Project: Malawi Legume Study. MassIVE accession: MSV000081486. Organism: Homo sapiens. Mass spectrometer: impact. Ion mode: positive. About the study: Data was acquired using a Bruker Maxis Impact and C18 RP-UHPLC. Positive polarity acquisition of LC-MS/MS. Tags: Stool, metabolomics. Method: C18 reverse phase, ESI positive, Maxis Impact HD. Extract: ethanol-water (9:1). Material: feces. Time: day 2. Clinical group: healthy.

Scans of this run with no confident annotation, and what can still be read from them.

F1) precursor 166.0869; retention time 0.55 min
LARGE, 15-100%: m/z 120.082 [C8H10N+ phenylalanine immonium] 166.086 [C9H12NO2+ precursor]
SMALL, 0-15%: m/z 121.082 84.959 102.971 149.061 124.085
Assignment: Likely Phenylalanine, NC(Cc1ccccc1)C(=O)O (C9H11NO2, [M+H]+). Class: Carboxylic acids and derivatives. A better scan would help confirm this. Confidence 0.87.
Ranked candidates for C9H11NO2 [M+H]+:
  Phenylalanine, NC(Cc1ccccc1)C(=O)O, p=0.87
  other, p=0.13

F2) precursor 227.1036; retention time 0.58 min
LARGE, 15-100%: m/z 227.104 [C10H15N2O4+ precursor] 116.071 [C5H10NO2+] 84.044 [C4H6NO+] 154.049
SMALL, 0-15%: m/z 181.097 [C9H13N2O2+ loss of CH2O2] 139.039 [C7H7O3+ loss of C3H8N2O] 209.096 156.972 136.038 181.951 200.057 138.055 [C7H8NO2+ loss of C3H7NO2] 165.032 [C7H5N2O3+ loss of C3H10O] 165.055 [C9H9O3+ loss of CH6N2O] 216.014 202.912 168.035 211.999 124.037 84.080 [C5H10N+] 142.963 181.063 [C8H9N2O3+ loss of C2H6O] 96.045 [C5H6NO+] 129.105 193.090 173.130 184.965 200.029
Assignment: C10H15N2O4+; most likely C10H14N2O4 as [M+H]+. No structure assigned. Class: Carboxylic acids and derivatives. Confidence 0.82.

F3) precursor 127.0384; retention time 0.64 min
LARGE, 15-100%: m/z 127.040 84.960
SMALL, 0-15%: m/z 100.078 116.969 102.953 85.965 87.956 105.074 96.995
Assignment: Ion formula probably C6H7O3+. A better scan would help confirm this.

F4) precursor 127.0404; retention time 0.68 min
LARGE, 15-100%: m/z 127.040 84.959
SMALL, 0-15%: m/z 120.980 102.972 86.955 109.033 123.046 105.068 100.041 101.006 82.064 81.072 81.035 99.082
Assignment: Ion formula probably C6H7O3+. A better scan would help confirm this.

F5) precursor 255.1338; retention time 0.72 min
LARGE, 15-100%: m/z 175.125 [C11H15N2+ loss of CH4O4] 148.112 [C10H14N+] 237.121 255.137 [C12H19N2O4+ precursor] 219.114 [C12H15N2O2+ loss of 2 H2O] 158.095 191.110 146.093
SMALL, 0-15%: m/z 238.128 218.140 227.141 [C11H19N2O3+ loss of CO] 130.086 [C6H12NO2+] 176.105 84.081 [C5H10N+] 176.126 208.781 220.120 178.940 129.037 122.096 [C8H12N+] 169.935 120.083 [C8H10N+] 82.066 [C5H8N+] 132.080 [C9H10N+] 191.064 239.144 229.046 249.024
Assignment: [M+H]+ of C12H18N2O4; best candidate, uncertain: pyrraline, NC(CCCCn1c(C=O)ccc1CO)C(=O)O. Class: Carboxylic acids and derivatives. Confidence 0.62.
Ranked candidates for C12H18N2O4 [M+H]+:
  pyrraline, NC(CCCCn1c(C=O)ccc1CO)C(=O)O, p=0.62
  other, p=0.38

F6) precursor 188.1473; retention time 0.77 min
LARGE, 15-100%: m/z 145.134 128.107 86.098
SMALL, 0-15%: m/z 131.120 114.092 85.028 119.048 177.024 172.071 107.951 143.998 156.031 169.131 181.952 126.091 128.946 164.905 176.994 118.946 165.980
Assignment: Low-mass fragments fit 86.098 C5H12N+. Formula: undetermined. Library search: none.

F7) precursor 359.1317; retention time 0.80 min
LARGE, 15-100%: m/z 83.086 [C6H11+]
SMALL, 0-15%: m/z 180.068 [C9H10NO3+] 84.089 198.079 [C6H16NO4S+] 359.134 [C12H27N2O6S2+ precursor]
Assignment: Ion formula probably C12H27N2O6S2+. Another ion of the same compound would help confirm this. Confidence 0.56.

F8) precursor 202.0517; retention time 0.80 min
LARGE, 15-100%: m/z 122.095 [C6H13NNa+ loss of SO3] 202.051 [C6H13NNaO3S+ precursor] 119.014 140.105
SMALL, 0-15%: m/z 119.957 122.074 120.013 [C3H6NO2S+ loss of C3H7NaO] 178.103 185.155 156.140 191.022 137.060 103.025 145.029 [C4H10NaO2S+ loss of C2H3NO] 177.975 185.081 116.041 119.975 159.947 84.044
Assignment: Likely Cyclamate, O=S(=O)(O)NC1CCCCC1 (C6H13NO3S, [M+Na]+). Class: Organic sulfuric acids and derivatives. A better scan would help confirm this. Confidence 0.86.
Ranked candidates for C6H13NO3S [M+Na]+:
  Cyclamate, O=S(=O)(O)NC1CCCCC1, p=0.86
  other, p=0.14

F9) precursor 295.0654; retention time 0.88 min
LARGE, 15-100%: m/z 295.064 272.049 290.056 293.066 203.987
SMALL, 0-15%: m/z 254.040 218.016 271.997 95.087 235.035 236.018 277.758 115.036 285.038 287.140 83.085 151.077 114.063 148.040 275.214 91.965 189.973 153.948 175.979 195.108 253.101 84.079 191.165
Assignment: Low-mass fragments fit 95.087 C7H11+, 83.085 C6H11+. Formula: undetermined. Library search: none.

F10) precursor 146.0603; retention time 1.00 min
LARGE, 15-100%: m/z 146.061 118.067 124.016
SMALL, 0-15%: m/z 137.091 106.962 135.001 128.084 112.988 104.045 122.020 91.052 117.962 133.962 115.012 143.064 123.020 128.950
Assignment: The ion is C9H8NO+.

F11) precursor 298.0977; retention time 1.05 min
LARGE, 15-100%: m/z 136.062 [C5H6N5+] 298.096 [C11H16N5O3S+ precursor] 272.049 295.070
SMALL, 0-15%: m/z 120.064 257.248 274.012 184.989 178.015 264.922 290.058 85.102 [C6H13+] 288.102 247.011 273.992 85.065 [C5H9O+] 181.041 276.268 75.031 178.035 [C9H8NOS+] 205.004 136.035 173.014 [C4H5N4O2S+] 236.118 176.072 275.267 280.902 259.016
Assignment: C11H16N5O3S+; most likely C11H15N5O3S as [M+H]+. No structure assigned. A better scan would help confirm this. Confidence 0.75.
Ranked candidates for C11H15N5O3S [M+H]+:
  5'-methylthioadenosine, CSCC1OC(n2cnc3c(N)ncnc32)C(O)C1O, p=0.25
  CSC1C(O)C(CO)OC1n1cnc2c(N)ncnc21, p=0.10
  other, p=0.65

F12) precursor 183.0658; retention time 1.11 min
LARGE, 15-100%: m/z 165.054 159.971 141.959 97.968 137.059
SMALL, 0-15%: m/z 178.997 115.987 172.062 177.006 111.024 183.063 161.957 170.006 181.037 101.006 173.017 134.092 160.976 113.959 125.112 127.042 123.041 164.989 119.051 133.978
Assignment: The ion is C9H11O4+. A better scan would help confirm this. Some main peaks are unassigned, so the spectrum may be mixed.

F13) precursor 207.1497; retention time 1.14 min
LARGE, 15-100%: m/z 207.149 [C12H19N2O+ precursor] 190.124 [C12H16NO+ loss of NH3] 189.073
SMALL, 0-15%: m/z 148.074 167.021 133.083 105.035 [C7H5O+] 146.058 184.052 178.032 106.037 144.077 162.060 176.116 147.067 188.067 106.065 [C7H8N+] 106.992 166.099 197.008 145.010 183.025 149.113 155.882 111.063 143.068 191.124 163.130
Assignment: C12H19N2O+; most likely C12H18N2O as [M+H]+. No structure assigned. Confidence 0.80.
Ranked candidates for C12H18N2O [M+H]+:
  N-(5-aminopentyl)benzamide, NCCCCCNC(=O)c1ccccc1, p=0.42
  other, p=0.58

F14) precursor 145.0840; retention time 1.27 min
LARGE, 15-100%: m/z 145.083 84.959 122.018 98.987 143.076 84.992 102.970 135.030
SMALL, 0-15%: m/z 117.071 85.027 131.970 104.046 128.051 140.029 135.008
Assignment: Formula: undetermined. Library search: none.

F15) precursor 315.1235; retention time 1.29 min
LARGE, 15-100%: m/z 149.061 [C9H9O2+] 150.060
SMALL, 0-15%: m/z 303.189 313.226 148.995 79.054 [C6H7+] 276.966 105.039 156.017 246.033 264.071 308.135 290.161 157.105 257.025 303.159 159.080 268.113 228.032 237.089 189.037 195.062 225.953 279.231 276.924 144.048 116.986 215.144 [C15H19O+ loss of C3O4]
Assignment: Ion formula probably C18H19O5+. Confidence 0.53.
Ranked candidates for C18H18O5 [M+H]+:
  Diethylene glycol dibenzoate, O=C(OCCOCCOC(=O)c1ccccc1)c1ccccc1, p=0.45
  other, p=0.55
